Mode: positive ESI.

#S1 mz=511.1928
> 50 %: 511.194 [precursor] | 5–20 %: 134.060,242.118,251.069 [C14H12NaO3+],260.091,281.080 [C17H13O4+],397.163,467.203 [C25H32NaO7+ (loss of CO2)],493.182 [C26H30NaO8+ (loss of H2O)],509.184 | ≤ 5 %: 127.038 [C6H7O3+],299.087 [C15H16NaO5+],353.173,415.169,425.193 [C23H30NaO6+ (loss of C3H2O3)],471.200,508.129,508.181
Assignment: Tentative composition C26H32NaO9+. This scan alone may not settle the call. Eluted at 151 s.
Chance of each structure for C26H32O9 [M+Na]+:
21% Ichangin, CC(C)(O)C1CC(=O)C2(C)C(CCC3(C)C(c4ccoc4)OC(=O)C4OC432)C12COC(=O)CC2O
8% CC1(C)OC(=O)CC(O)C2(C)C1CC(=O)C1(C)C2C(O)CC2(C)C(c3ccoc3)OC(=O)C3OC321
71% something else

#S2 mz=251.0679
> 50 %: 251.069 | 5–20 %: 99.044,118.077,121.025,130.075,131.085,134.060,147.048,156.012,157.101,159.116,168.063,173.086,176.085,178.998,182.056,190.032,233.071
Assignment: Small ions: 131.085 C10H11+, 99.044 C5H7O2+. Eluted at 174 s.

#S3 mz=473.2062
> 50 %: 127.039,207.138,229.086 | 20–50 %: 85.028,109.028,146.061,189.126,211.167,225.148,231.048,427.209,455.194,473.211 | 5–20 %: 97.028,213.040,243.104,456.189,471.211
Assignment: Losses from the precursor: H2O to 455.194. Small ions: 127.039 C6H7O3+, 97.028 C5H5O2+, 85.028 C4H5O2+. Formula candidates: C20H33N4O7S+ (score 0.11, explains 85%). Eluted at 156 s.

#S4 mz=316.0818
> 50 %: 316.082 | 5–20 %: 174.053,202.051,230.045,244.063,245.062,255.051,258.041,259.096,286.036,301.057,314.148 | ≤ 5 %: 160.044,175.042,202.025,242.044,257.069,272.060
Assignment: Tentative composition C16H14NO6+. Eluted at 161 s.

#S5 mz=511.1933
> 50 %: 281.078 [C15H14NaO4+],511.193 [precursor] | 20–50 %: 134.061,251.068 [C14H12NaO3+] | 5–20 %: 161.132 [C12H17+],230.092,243.160 [C13H23O4+],252.070,260.092,265.083 [C15H14NaO3+],265.143 [C15H21O4+],299.087 [C15H16NaO5+],335.093,397.163,415.176 [C23H27O7+ (loss of C3H5NaO2)],469.201,493.183 [C26H30NaO8+ (loss of H2O)],509.182
Assignment: Tentative composition C26H32NaO9+. Eluted at 153 s.

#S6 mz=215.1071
> 50 %: 155.085 [C12H11+ (loss of C2H4O2)],179.086 [C14H11+ (loss of 2 H2O)],182.072 [C13H10O+•],197.097,215.108 [precursor] | 20–50 %: 83.049 [C5H7O+],141.069 [C11H9+ (loss of C3H6O2)],145.065 [C10H9O+ (loss of C4H6O)],153.070 [C12H9+ (loss of C2H6O2)],154.078 [C12H10+•],157.065 [C11H9O+ (loss of C3H6O)],169.102 [C13H13+ (loss of CH2O2)],181.065 [C13H9O+ (loss of CH6O)] | 5–20 %: 152.062 [C12H8+•],167.085 [C13H11+ (loss of CH4O2)],169.065 [C12H9O+ (loss of C2H6O)],178.078 [C14H10+•],180.091
Assignment: Ion C14H15O2+, likely [M+H]+ of C14H14O2; structure open. Eluted at 162 s.

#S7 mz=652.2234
> 50 %: 224.108 [C15H14NO+],242.119 [C15H16NO2+] | 20–50 %: 105.033 [C7H5O+] | 5–20 %: 163.077,207.063,225.112,243.121,245.082 | ≤ 5 %: 131.051,175.040,176.071,177.054,229.087,258.072,325.113,385.126,490.172
Assignment: Tentative composition C30H38NO15+. Eluted at 161 s.

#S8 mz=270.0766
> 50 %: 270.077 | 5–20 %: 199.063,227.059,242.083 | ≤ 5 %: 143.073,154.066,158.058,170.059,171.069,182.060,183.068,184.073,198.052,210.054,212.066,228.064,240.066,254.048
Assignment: Losses from the precursor: CH2O to 240.066, C2H4O2 to 210.054. Small ions: 154.066 C11H8N+. Eluted at 141 s.

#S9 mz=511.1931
> 50 %: 511.193 | 5–20 %: 134.059,251.069 [C14H12NaO3+],281.081 [C17H13O4+],299.086,397.164,415.174,471.199,493.184 [C26H30NaO8+ (loss of H2O)] | ≤ 5 %: 245.084,260.089 [C11H16O7+•],269.073,353.170,449.201,467.199,468.211,469.200,509.186
Assignment: Tentative composition C26H32NaO9+. This scan alone may not settle the call. Eluted at 152 s.
Chance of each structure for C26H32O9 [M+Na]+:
21% Ichangin, CC(C)(O)C1CC(=O)C2(C)C(CCC3(C)C(c4ccoc4)OC(=O)C4OC432)C12COC(=O)CC2O
8% CC1(C)OC(=O)CC(O)C2(C)C1CC(=O)C1(C)C2C(O)CC2(C)C(c3ccoc3)OC(=O)C3OC321
71% something else

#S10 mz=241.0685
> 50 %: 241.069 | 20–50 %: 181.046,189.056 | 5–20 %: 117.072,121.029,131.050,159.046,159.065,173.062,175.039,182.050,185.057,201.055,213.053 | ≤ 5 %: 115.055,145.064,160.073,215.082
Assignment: Tentative composition C9H14NaO6+. This scan alone may not settle the call. Eluted at 143 s.

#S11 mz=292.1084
> 50 %: 292.108 [precursor] | 5–20 %: 157.076 [C10H9N2+],175.051 [C9H7N2O2+],251.070 [C14H9N3O2+•] | ≤ 5 %: 135.030,142.053,158.078,176.052,189.055,221.042,231.107,252.069,260.082 [C16H10N3O+ (loss of CH4O)],269.077,277.083
Assignment: Tentative composition C17H14N3O2+. Eluted at 177 s.

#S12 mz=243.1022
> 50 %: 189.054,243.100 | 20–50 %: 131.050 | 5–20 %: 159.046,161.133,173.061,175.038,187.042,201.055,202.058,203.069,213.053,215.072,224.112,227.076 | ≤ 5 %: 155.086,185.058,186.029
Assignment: Ion formula C15H15O3+; adduct and structure open. This scan alone may not settle the call. Eluted at 175 s.

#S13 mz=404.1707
> 50 %: 224.108 [C15H14NO+],242.081 [C14H12NO3+] | 20–50 %: 105.032,245.080 [C14H13O4+] | 5–20 %: 175.039 [C10H7O3+],203.070 [C12H11O3+],225.110,227.068,229.084,242.116 [C12H18O5+•],243.080 [C18H11O+] | ≤ 5 %: 87.101,129.102,147.045,157.098,223.951,402.163,404.167 [precursor]
Assignment: Tentative composition C21H26NO7+. This scan alone may not settle the call. Eluted at 156 s.

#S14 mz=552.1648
> 50 %: 203.069 [C12H11O3+] | 20–50 %: 245.080,423.124,511.194,552.168 [precursor] | 5–20 %: 175.038 [C10H7O3+],179.048,187.040 [C11H7O3+],204.075,233.060,258.073 [C9H12N3O6+],308.087 [C13H14N3O6+],327.159,424.125,477.128,512.200 | ≤ 5 %: 162.024,213.091
Assignment: Ion C24H30N3O10S+, likely [M+H]+ of C24H29N3O10S; structure open. Class: Carboxylic acids and derivatives. Eluted at 150 s.
Chance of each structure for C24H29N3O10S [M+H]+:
16% CC1(C)Oc2ccc3ccc(=O)oc3c2C(SCC(NC(=O)CCC(N)C(=O)O)C(=O)NCC(=O)O)C1O (in silico)
84% something else

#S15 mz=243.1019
> 50 %: 189.054 [C11H9O3+ (loss of C4H6)],243.102 [precursor] | 20–50 %: 131.049 [C9H7O+],175.040,187.040 | 5–20 %: 147.048,155.087,159.043 [C10H7O2+ (loss of C5H8O)],161.059 [C10H9O2+ (loss of C5H6O)],173.062,185.059 [C12H9O2+ (loss of C3H6O)],187.079,188.071,190.061,201.057,213.054 [C13H9O3+ (loss of C2H6)] | ≤ 5 %: 133.062,215.114
Assignment: Ion formula C15H15O3+; adduct and structure open. This scan alone may not settle the call. Eluted at 168 s.

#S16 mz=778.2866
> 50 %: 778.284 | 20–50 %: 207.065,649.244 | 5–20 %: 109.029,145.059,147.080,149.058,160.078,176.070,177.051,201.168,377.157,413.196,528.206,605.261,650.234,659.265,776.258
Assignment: Losses from the precursor: C5H7NO3 to 649.244. Small ions: 109.029 C6H5O2+. Eluted at 148 s.

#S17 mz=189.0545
> 50 %: 131.049 [C9H7O+ (loss of C2H2O2)],189.056 [precursor] | 5–20 %: 103.053,132.052,159.047,161.059 [C10H9O2+ (loss of CO)],167.038 | ≤ 5 %: 117.069,128.059,155.068,156.067,162.064,170.116,175.026,175.061,176.044,185.046,187.040
Assignment: Ion formula C11H9O3+; adduct and structure open. This scan alone may not settle the call. Eluted at 173 s.
Chance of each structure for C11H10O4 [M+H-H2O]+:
10% 8-(hydroxymethyl)-7-methoxy-2H-chromen-2-one, COc1ccc2ccc(=O)oc2c1CO
90% something else

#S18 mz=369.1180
> 50 %: 175.038 [C10H7O3+],207.066 [C11H11O4+] | 20–50 %: 134.059,147.042,351.107 [C17H19O8+ (loss of H2O)] | 5–20 %: 119.048,131.087,149.024,152.071,156.099,160.077,162.026,176.041,208.069,229.083,309.102,342.150,369.119 [precursor]
Assignment: Ion C17H21O9+, likely [M+H]+ of C17H20O9; structure open. Class: Cinnamic acids and derivatives. Eluted at 160 s.

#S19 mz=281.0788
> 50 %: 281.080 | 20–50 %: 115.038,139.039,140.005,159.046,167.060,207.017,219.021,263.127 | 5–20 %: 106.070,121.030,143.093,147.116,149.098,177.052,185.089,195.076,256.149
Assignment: Tentative composition C15H14NaO4+. This scan alone may not settle the call. Some main peaks are unassigned, so the spectrum may be mixed. Eluted at 155 s.

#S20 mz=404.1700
> 50 %: 224.107 [C15H14NO+] | 20–50 %: 105.033 [C7H5O+],242.081 [C14H12NO3+],242.118 [C15H16NO2+] | 5–20 %: 225.109,245.084 | ≤ 5 %: 106.035,175.040,227.072,243.082,243.118
Assignment: [M+H]+ of C21H25NO7; a weak lead is O=C(NCC(OC1OC(CO)C(O)C(O)C1O)c1ccccc1)c1ccccc1 or something close to it. Eluted at 154 s.
Chance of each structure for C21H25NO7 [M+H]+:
68% O=C(NCC(OC1OC(CO)C(O)C(O)C1O)c1ccccc1)c1ccccc1
32% something else

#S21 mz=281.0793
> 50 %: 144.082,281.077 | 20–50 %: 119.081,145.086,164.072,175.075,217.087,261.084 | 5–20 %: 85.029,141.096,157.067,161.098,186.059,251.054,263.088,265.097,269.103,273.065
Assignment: Tentative composition C15H14NaO4+. This scan alone may not settle the call. Some main peaks are unassigned, so the spectrum may be mixed. Eluted at 148 s.

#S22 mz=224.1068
> 50 %: 105.033 [C7H5O+] | 20–50 %: 224.107 [precursor] | 5–20 %: 106.035,121.027,205.073 | ≤ 5 %: 105.070,114.950,133.102,151.097,153.054,189.128,190.026,190.066,195.066,195.170,201.074,207.027,208.033
Assignment: Tentative composition C15H14NO+. Eluted at 160 s.

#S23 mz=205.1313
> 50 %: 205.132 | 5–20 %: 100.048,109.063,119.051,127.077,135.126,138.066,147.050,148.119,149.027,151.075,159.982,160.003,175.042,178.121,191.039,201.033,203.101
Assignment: Ion formula C10H18N2NaO+; adduct and structure open. This scan alone may not settle the call. Eluted at 170 s.

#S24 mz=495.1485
> 50 %: 409.112,495.149 [precursor] | 20–50 %: 245.081 [C14H13O4+] | 5–20 %: 175.038 [C10H7O3+],227.069 [C14H11O3+],229.087,265.084 [C15H14NaO3+],410.116 | ≤ 5 %: 85.030,127.038 [C6H7O3+],131.049 [C9H7O+],187.038 [C11H7O3+],207.065 [C11H11O4+],231.048 [C7H12NaO7+],251.072,267.097,391.099 [C17H20NaO9+],493.138
Assignment: [M+Na]+ of C21H28O12; a weak lead is COc1cc(C=CC(=O)OCC2OC(OC(C)(C)C(=O)O)C(O)C(O)C2O)cc(OC)c1O or something close to it. Eluted at 167 s.
Chance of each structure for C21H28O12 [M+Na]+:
69% COc1cc(C=CC(=O)OCC2OC(OC(C)(C)C(=O)O)C(O)C(O)C2O)cc(OC)c1O
31% something else

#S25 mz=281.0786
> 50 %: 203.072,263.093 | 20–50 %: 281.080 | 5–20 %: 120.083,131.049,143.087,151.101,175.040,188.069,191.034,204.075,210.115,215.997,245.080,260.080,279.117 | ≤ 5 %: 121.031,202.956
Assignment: Tentative composition C15H14NaO4+. This scan alone may not settle the call. Some main peaks are unassigned, so the spectrum may be mixed. Eluted at 160 s.

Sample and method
Source: Citrus sinensis
Instrument: maXis 4G
Preparation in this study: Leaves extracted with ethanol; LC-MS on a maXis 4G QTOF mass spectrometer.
Run details: material: leaf; extract: ethanol; method: maXis 4G LC-MS
Project: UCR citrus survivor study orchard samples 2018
